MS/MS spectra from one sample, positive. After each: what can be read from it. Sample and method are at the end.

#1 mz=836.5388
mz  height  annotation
264.2679  999  C18H34N+
290.2835  391  C20H36N+
184.0729  387  C5H15NO4P+
252.2677  191  C17H34N+
651.5323  184
656.6311  121
292.2992  84  C20H38N+
341.3039  81  C21H41O3+
282.2793  81  C18H36NO+
658.6470  68
95.0853  67  C7H11+
278.2835  54  C19H36N+
109.1010  50  C8H13+
185.0763  40
121.1009  35
91.0541  34
308.2946  33
131.0850  33
ID: Probably PS 40:6, C46H78NO10P, as [M+H]+. Retention 3778 s.

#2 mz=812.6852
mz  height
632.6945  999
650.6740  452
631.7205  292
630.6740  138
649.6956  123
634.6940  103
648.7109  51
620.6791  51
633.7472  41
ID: Tentative composition C48H92NO8+. The selected precursor is its M+2 isotope peak. Retention 3783 s.

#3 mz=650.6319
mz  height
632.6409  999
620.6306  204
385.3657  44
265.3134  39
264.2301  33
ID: Likely inorganic or metal-containing ion. Retention 3778 s.

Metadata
Species: Mus musculus
MS platform: LTQ Orbitrap Velos
Sample: time: 4 days; method: LC-MS/MS lipidomics, positive mode, C18 150 mm; extract: MPLEx chloroform/methanol, lipid phase; material: brain cortex; strain: C57BL/6J; treatment: mock (PBS)
Project: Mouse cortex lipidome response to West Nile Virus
